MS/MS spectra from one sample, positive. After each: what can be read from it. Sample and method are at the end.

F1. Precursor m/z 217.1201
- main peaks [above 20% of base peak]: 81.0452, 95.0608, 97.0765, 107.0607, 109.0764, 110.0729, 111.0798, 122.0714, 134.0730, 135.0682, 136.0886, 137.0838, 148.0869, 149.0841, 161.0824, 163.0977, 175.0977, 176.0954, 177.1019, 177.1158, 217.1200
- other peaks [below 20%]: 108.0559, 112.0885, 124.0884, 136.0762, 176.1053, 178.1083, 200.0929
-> Tentative composition C10H13N6+. The call may need more than this one scan. RT 375 s.

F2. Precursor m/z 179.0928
- main peaks [above 20% of base peak]: 95.0609 [C5H7N2+], 137.0822 [C6H9N4+], 179.0928 [C8H11N4O+ precursor]
- other peaks [below 20%]: 81.0453 [C4H5N2+], 83.0610 [C4H7N2+], 96.0561 [C4H6N3+], 97.0765 [C5H9N2+], 99.0559, 109.0764, 110.0717 [C5H8N3+], 111.0919 [C6H11N2+], 111.9688, 112.0874 [C5H10N3+], 116.9722, 120.0559 [C6H6N3+], 122.0716 [C6H8N3+], 123.0917, 136.0870 [C7H10N3+], 137.1072, 138.0661 [C6H8N3O+], 138.0865, 138.1025, 139.0615 [C5H7N4O+], 139.0978, 139.9879, 161.0821 [C8H9N4+], 162.1024, 163.0974
-> C8H11N4O+; most likely C8H10N4O as [M+H]+. No structure assigned. RT 376 s.

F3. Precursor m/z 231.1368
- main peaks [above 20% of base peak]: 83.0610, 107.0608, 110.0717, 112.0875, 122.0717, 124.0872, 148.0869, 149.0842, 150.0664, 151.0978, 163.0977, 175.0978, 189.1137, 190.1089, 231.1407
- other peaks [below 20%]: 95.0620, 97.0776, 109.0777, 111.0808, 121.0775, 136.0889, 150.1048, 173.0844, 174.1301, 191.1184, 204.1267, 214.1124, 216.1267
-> Losses from the precursor: HCN to 204.1267. By mass alone: 148.0869 C8H10N3+, 83.0610 C4H7N2+. RT 378 s.

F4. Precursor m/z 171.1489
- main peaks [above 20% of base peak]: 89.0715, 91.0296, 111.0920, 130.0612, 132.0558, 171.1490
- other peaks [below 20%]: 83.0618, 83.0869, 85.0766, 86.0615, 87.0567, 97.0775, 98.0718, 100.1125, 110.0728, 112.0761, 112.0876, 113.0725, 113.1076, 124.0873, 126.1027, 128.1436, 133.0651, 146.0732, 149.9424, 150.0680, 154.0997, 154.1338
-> Tentative composition C9H19N2O+. The call may need more than this one scan. RT 377 s.

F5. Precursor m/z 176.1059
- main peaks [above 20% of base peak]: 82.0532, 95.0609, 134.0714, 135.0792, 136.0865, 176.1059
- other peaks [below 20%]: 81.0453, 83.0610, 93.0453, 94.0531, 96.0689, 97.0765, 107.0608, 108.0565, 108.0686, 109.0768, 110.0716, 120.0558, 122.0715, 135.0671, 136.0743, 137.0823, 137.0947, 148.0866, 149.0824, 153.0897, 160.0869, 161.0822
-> By mass alone: 134.0714 C7H8N3+, 122.0715 C6H8N3+, 120.0558 C6H6N3+. RT 382 s.

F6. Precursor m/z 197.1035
- main peaks [above 20% of base peak]: 83.0618, 85.0766 [C4H9N2+], 97.0765 [C5H9N2+], 110.0716 [C5H8N3+], 111.0919 [C6H11N2+], 112.0872 [C5H10N3+], 113.0825 [C4H9N4+], 137.0840, 138.1024 [C7H12N3+], 151.0978 [C7H11N4+], 153.1134 [C7H13N4+], 155.0948, 179.0925 [C8H11N4O+], 197.1062 [C8H13N4O2+ precursor]
- other peaks [below 20%]: 95.0620, 98.0718 [C4H8N3+], 100.0772, 109.0775, 113.0726, 113.1089, 113.9653, 114.1028 [C5H12N3+], 124.0885, 126.0675 [C5H8N3O+], 151.0397, 155.0703 [C6H9N3O2+•], 158.0587, 179.1316
-> C8H13N4O2+; most likely C8H12N4O2 as [M+H]+. No structure assigned. RT 374 s.
Chance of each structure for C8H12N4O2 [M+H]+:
- 2-acetamido-3-(1H-imidazol-5-yl)propanamide, CC(=O)NC(Cc1cnc[nH]1)C(N)=O, p=0.09
- N-acetyl-2-amino-3-(1H-imidazol-5-yl)propanamide, CC(=O)NC(=O)C(N)Cc1cnc[nH]1, p=0.06
- CC(=N)NC(Cc1cnc[nH]1)C(=O)O (in silico), p=0.03
- not listed, p=0.82

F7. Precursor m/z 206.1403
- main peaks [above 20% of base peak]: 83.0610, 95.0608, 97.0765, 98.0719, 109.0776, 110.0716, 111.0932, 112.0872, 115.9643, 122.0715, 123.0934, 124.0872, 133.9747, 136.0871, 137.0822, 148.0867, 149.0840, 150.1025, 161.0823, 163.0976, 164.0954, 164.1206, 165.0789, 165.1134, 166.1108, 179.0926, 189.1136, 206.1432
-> Losses from the precursor: NH3 to 189.1136, C2H7N to 161.0823. By mass alone: 150.1025 C8H12N3+, 148.0867 C8H10N3+, 136.0871 C7H10N3+, 97.0765 C5H9N2+, 95.0608 C5H7N2+, 83.0610 C4H7N2+. RT 375 s.

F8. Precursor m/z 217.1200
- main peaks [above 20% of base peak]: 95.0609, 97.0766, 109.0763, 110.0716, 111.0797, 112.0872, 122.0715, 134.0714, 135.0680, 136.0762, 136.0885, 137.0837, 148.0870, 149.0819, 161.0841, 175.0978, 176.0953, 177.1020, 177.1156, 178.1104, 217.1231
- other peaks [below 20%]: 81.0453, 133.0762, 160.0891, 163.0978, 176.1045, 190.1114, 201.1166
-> By mass alone: 148.0870 C8H10N3+, 134.0714 C7H8N3+, 122.0715 C6H8N3+, 109.0763 C6H9N2+, 97.0766 C5H9N2+, 95.0609 C5H7N2+, 81.0453 C4H5N2+. RT 381 s.

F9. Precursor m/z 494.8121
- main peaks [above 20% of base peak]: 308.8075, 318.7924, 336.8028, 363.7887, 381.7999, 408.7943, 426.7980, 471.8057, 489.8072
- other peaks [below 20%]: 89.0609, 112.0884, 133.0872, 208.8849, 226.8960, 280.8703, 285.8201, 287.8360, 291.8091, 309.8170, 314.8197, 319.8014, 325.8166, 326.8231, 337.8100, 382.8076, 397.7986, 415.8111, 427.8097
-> Likely inorganic or metal-containing ion. RT 381 s.

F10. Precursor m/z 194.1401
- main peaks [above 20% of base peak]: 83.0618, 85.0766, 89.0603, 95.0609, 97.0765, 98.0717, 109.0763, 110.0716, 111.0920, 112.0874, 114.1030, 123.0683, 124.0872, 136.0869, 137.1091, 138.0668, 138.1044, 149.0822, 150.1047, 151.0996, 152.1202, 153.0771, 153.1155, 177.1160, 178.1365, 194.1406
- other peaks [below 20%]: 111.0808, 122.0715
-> The ion is C9H16N5+. RT 376 s.

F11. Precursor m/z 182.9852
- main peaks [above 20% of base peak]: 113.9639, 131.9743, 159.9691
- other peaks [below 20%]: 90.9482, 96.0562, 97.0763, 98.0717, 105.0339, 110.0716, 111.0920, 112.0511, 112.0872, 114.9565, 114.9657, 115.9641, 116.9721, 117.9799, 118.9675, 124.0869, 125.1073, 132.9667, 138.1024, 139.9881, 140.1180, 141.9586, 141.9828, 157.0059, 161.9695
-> Likely inorganic or metal-containing ion. RT 375 s.

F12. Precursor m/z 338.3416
- main peaks [above 20% of base peak]: 81.0711 [C6H9+], 83.0869, 95.0867 [C7H11+], 109.1028, 135.1183 [C10H15+], 338.3409 [C22H44NO+ precursor]
- other peaks [below 20%]: 85.1023 [C6H13+], 87.0928, 97.0659 [C6H9O+], 97.1024 [C7H13+], 111.0814 [C7H11O+], 111.1183 [C8H15+], 114.0928, 125.0978, 137.1340 [C10H17+], 163.1002, 303.3091, 321.3175 [C22H41O+]
-> The ion is C22H44NO+. RT 379 s.

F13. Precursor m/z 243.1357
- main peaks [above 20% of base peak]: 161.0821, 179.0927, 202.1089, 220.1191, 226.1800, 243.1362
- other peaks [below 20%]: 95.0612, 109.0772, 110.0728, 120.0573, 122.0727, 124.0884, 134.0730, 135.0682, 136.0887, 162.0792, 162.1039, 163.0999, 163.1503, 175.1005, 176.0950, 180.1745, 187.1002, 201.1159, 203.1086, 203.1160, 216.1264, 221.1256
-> The ion is C12H15N6+. This ion alone may not settle the call. Much of the strong signal is not assigned to this ion. RT 377 s.

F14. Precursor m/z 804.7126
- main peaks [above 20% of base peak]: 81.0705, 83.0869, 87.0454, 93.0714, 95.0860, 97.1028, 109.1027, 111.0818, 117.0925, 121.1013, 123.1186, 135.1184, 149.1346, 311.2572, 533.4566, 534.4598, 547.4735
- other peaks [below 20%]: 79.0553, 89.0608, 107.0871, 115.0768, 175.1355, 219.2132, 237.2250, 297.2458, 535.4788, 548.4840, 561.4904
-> By mass alone: 121.1013 C9H13+, 115.0768 C6H11O2+, 111.0818 C7H11O+, 95.0860 C7H11+, 89.0608 C4H9O2+, 81.0705 C6H9+, 79.0553 C6H7+. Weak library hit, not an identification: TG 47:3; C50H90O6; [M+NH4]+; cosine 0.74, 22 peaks. RT 378 s.

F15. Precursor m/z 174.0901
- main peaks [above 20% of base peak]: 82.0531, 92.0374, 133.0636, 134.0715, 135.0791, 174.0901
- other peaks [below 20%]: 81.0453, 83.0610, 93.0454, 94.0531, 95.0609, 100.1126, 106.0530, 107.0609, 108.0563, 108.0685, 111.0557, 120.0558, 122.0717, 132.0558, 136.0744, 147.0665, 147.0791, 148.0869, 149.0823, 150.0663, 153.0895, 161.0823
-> By mass alone: 134.0715 C7H8N3+, 132.0558 C7H6N3+, 120.0558 C6H6N3+, 107.0609 C6H7N2+. RT 377 s.

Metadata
Organism listed for the study: Homo sapiens
Instrument: Q Exactive
Preparation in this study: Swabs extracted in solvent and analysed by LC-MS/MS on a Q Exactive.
Area: passenger
Material: car surface swab
Title: MS Group 3 through 3
